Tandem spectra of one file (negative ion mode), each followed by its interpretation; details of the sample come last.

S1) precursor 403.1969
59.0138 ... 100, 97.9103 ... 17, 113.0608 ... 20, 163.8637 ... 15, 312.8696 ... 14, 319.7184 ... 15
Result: Tentative composition C19H31O9-. Estimated probability 0.65. The spectrum may be mixed. tR 8.6 min. CE 30.

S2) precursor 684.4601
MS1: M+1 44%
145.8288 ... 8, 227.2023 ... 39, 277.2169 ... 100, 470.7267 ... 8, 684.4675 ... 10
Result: Likely the lipid PE 32:3 (C37H68NO8P, [M-H]-). Estimated probability 0.72. tR 8.6 min. CE 30.

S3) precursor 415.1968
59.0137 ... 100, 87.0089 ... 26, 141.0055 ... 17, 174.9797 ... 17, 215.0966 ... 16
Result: Composition C20H31O9-; not identified further. A better scan would help confirm this. Estimated probability 0.96. The spectrum may be mixed. tR 8.5 min. CE 30.

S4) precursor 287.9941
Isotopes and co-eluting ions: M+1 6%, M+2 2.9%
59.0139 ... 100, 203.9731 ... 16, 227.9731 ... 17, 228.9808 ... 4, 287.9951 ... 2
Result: Neutral losses: C2H4O2 to 227.9731. Tentative formulas, best first: C8H8N3O5P2- (score 0.64, explains 96%); C6H11NO8PS- (score 0.24, explains 100%). Top candidate: [M-H]- of C8H9N3O5P2. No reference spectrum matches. tR 8.6 min. CE 30.

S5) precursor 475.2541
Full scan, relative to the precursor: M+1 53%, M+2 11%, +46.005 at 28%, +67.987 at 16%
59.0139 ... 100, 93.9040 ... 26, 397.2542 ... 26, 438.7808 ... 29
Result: Composition C23H39O10-; not identified further. A better scan would help confirm this. Estimated probability 0.94. tR 8.5 min. CE 30.

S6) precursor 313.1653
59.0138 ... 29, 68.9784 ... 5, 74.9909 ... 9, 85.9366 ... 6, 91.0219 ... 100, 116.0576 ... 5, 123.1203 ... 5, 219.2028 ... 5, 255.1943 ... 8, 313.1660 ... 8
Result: Tentative composition C16H25O6-. A better scan would help confirm this. Much of the strong signal is not assigned to this ion. The spectrum may be mixed. tR 8.5 min. CE 30.

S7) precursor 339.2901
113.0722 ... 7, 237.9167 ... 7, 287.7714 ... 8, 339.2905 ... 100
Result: Tentative composition C21H39O3-. The spectrum may be mixed. tR 8.6 min. CE 30.

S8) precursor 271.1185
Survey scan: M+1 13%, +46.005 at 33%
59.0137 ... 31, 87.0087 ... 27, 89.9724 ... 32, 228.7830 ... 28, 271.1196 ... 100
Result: Composition C13H19O6-; not identified further. A better scan would help confirm this. tR 8.5 min. CE 30.

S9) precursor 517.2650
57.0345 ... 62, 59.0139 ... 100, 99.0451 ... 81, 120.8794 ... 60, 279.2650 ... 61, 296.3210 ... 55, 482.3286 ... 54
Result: Tentative composition C25H41O11-. A better scan would help confirm this. Estimated probability 0.77. The spectrum may be mixed. tR 8.5 min. CE 30.

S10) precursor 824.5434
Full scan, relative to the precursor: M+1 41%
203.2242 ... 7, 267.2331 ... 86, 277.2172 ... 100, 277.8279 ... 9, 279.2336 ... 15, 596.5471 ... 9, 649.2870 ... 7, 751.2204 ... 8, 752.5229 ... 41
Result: Ion C45H79NO10P-, likely [M+HCOO]- of C44H78NO8P; structure open. Estimated probability 0.87. tR 8.5 min. CE 30.

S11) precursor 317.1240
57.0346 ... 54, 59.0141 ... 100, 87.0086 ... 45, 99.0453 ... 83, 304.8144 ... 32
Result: Composition C14H21O8-; not identified further. A better scan would help confirm this. Estimated probability 0.93. The spectrum may be mixed. tR 8.5 min. CE 30.

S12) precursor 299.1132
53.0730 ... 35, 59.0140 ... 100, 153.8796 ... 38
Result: Tentative composition C14H19O7-. Estimated probability 0.85. The spectrum may be mixed. tR 8.5 min. CE 30.

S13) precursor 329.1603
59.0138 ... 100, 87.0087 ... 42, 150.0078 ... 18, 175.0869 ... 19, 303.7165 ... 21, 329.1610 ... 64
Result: Tentative composition C16H25O7-. Estimated probability 0.69. The spectrum may be mixed. tR 8.5 min. CE 30.

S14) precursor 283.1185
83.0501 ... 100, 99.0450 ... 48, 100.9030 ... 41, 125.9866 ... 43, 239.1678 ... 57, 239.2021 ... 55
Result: Tentative composition C14H19O6-. A better scan would help confirm this. The spectrum may be mixed. tR 8.5 min. CE 30.

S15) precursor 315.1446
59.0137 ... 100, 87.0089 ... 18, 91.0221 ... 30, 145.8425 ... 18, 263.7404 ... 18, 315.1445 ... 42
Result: Tentative composition C15H23O7-. Estimated probability 0.60. The spectrum may be mixed. tR 8.6 min. CE 30.

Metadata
Species: Caenorhabditis elegans
MS platform: Thermo Orbitrap ID-X Tribrid
Method: negative mode lipidomics, C18
Material: whole worms (day 1 adults)
Genotype: wild type
Time: day 1 adult
Medium: NGM plates with OP50, 51 mM NaCl
Run details: sample source: C.Elegans tissue
Project: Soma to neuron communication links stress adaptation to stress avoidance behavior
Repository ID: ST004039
